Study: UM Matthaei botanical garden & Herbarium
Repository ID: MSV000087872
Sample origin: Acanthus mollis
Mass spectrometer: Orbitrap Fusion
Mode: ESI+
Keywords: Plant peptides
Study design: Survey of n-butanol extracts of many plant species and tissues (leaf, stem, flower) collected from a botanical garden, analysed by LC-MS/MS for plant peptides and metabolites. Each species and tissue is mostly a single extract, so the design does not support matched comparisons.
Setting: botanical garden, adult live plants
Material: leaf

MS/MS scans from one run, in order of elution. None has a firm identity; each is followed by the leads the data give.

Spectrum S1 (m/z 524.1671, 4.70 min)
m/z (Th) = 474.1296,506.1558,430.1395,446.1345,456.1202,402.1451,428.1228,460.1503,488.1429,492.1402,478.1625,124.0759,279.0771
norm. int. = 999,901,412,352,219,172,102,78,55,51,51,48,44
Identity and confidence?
Precursor loses H2O to 506.1558. Formula candidates: C26H26N3O9+ (score 0.74, explains 94%). If right, neutral C26H25N3O9, [M+H]+. If C26H26N3O9+: fragments: 506.1558 C26H24N3O8+, 492.1402 C25H22N3O8+, 478.1625 C25H24N3O7+, 474.1296 C25H20N3O7+, 460.1503 C25H22N3O6+, 456.1202 C25H18N3O6+, 446.1345 C24H20N3O6+, 430.1395 C24H20N3O5+, 402.1451 C23H20N3O4+, 279.0771 C16H11N2O3+, 124.0759 C7H10NO+.

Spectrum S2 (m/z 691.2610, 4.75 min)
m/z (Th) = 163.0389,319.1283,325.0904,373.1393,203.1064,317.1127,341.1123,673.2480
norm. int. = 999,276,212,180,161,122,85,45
ion = C9H7O3+,-,-,C19H21N2O6+,C13H15O2+,C16H17N2O5+,-,-
Which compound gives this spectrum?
C35H39N4O11+; most likely C35H38N4O11 as [M+H]+. No structure assigned. This scan alone may not settle the call.

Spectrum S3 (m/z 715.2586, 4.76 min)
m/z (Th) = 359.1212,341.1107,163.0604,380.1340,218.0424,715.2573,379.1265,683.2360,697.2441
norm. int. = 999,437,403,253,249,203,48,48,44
ion = -,-,C6H11O5+,C18H22NO8+,C9H9NNaO4+,precursor,-,C34H36N4NaO10+,-
Annotation?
C35H40N4NaO11+; most likely C35H40N4O11 as [M+Na]+. No structure assigned. This ion alone may not settle the call.

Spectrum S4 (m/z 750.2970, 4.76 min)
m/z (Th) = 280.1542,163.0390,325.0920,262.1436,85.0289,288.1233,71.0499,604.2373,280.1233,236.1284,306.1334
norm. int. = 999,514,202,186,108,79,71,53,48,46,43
ion = C15H22NO4+,C9H7O3+,C15H17O8+,C15H20NO3+,C4H5O2+,C16H18NO4+,C4H7O+,-,-,C13H18NO3+,C16H20NO5+
Best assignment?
Best ion formula, uncertain: C36H48NO16+. This scan alone may not settle the call.

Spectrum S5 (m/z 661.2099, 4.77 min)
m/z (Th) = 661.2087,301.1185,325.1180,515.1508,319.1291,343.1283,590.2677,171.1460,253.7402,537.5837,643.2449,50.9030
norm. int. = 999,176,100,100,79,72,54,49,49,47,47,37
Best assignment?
Best ion formula, uncertain: C30H38NaO15+. This ion alone may not settle the call.

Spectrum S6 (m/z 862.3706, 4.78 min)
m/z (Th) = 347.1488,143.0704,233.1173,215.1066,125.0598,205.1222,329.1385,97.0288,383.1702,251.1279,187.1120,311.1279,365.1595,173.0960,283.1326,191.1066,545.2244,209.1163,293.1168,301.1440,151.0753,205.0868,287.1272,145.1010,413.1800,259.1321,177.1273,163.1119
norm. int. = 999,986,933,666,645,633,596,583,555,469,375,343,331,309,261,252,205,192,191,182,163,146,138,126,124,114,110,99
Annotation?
By mass alone: 163.1119 C11H15O+, 145.1010 C11H13+, 143.0704 C7H11O3+, 125.0598 C7H9O2+, 97.0288 C5H5O2+.

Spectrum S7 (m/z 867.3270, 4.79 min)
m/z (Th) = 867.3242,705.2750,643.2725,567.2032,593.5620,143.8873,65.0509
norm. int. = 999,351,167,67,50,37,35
ion = precursor,C33H46NaO15+,C32H44NaO12+,-,-,-,-
Identity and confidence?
Best ion formula, uncertain: C39H56NaO20+.

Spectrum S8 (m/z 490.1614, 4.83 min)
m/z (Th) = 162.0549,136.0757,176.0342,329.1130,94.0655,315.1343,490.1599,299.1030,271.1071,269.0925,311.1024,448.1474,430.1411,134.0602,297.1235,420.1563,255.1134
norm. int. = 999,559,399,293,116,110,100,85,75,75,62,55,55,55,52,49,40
ion = C9H8NO2+,C8H10NO+,C9H6NO3+,C17H17N2O5+,C6H8N+,C17H19N2O4+,precursor,C16H15N2O4+,-,C15H13N2O3+,C17H15N2O4+,-,C24H20N3O5+,C8H8NO+,C17H17N2O3+,C23H22N3O5+,C15H15N2O2+
Identity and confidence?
C26H24N3O7+; most likely C26H23N3O7 as [M+H]+. No structure assigned.

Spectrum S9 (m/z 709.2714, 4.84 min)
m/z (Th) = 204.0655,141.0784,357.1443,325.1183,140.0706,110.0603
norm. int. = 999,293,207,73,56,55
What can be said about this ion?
Best ion formula, uncertain: C32H46NaO16+. This ion alone may not settle the call. Much of the strong signal is not assigned to this ion.

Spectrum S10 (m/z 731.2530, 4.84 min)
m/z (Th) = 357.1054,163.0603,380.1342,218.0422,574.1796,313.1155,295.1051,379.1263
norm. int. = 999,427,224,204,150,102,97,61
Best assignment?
Best ion formula, uncertain: C36H43O16+. This scan alone may not settle the call.

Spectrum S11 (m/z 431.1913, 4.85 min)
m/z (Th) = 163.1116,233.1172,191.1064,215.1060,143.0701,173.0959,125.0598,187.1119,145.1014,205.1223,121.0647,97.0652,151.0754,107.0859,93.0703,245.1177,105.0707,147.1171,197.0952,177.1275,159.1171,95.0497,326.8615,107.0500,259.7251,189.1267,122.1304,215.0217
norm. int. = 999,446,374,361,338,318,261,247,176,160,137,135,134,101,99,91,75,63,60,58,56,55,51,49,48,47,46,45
ion = C11H15O+,C14H17O3+,C12H15O2+,-,C7H11O3+,C12H13O+,C7H9O2+,C13H15O+,C11H13+,C13H17O2+,C8H9O+,C6H9O+,C9H11O2+,C8H11+,C7H9+,-,C8H9+,C11H15+,-,C12H17O+,C12H15+,C6H7O+,-,C7H7O+,-,-,-,-
Best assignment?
C20H31O10+; most likely C20H30O10 as [M+H]+. No structure assigned.

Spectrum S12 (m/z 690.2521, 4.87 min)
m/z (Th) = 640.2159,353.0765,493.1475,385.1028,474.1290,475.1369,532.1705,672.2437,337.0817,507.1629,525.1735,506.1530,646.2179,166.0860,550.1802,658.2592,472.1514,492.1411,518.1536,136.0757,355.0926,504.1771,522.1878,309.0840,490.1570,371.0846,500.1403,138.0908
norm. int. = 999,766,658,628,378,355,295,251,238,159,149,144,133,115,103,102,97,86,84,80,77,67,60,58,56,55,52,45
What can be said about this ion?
Precursor loses H2O to 672.2437. By mass alone: 136.0757 C8H10NO+. Formula candidates: C32H40N3O14+ (score 0.13, explains 90%).

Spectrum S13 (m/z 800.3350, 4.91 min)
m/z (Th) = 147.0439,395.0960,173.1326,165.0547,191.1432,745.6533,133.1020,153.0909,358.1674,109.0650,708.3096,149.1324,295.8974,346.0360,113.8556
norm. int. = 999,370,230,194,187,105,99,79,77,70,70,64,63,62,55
ion = C9H7O2+,-,C13H17+,C9H9O3+,C13H19O+,-,C10H13+,C9H13O2+,-,C7H9O+,C31H50NO17+,C11H17+,-,-,-
Identity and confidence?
Best ion formula, uncertain: C37H54NO18+.

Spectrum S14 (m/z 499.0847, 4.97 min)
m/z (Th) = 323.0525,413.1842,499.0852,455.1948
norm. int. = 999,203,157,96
ion = C16H12NaO6+,-,precursor,-
Annotation?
Best ion formula, uncertain: C22H20NaO12+.
Candidates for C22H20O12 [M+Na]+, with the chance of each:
  6-O-Methylscutellarin, COc1c(OC2OC(C(=O)O)C(O)C(O)C2O)cc2oc(-c3ccc(O)cc3)cc(=O)c2c1O, p=0.19
  COc1c(O)c(OC2OC(C(=O)O)C(O)C(O)C2O)c(O)c2c(=O)cc(-c3ccccc3)oc12, p=0.07
  COc1c(-c2ccc(O)cc2)oc2cc(OC3OC(C(=O)O)C(O)C(O)C3O)cc(O)c2c1=O, p=0.06
  COc1c(OC2OC(C(=O)O)C(O)C(O)C2O)c(O)c(O)c2c(=O)cc(-c3ccccc3)oc12, p=0.05
  not listed, p=0.63

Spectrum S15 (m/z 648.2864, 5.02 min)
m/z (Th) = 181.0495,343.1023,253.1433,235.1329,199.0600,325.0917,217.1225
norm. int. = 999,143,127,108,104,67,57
ion = C9H9O4+,C15H19O9+,C14H21O4+,C14H19O3+,C9H11O5+,C15H17O8+,C14H17O2+
What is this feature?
C29H46NO15+; most likely C29H42O15 as [M+NH4]+. No structure assigned. This scan alone may not settle the call.
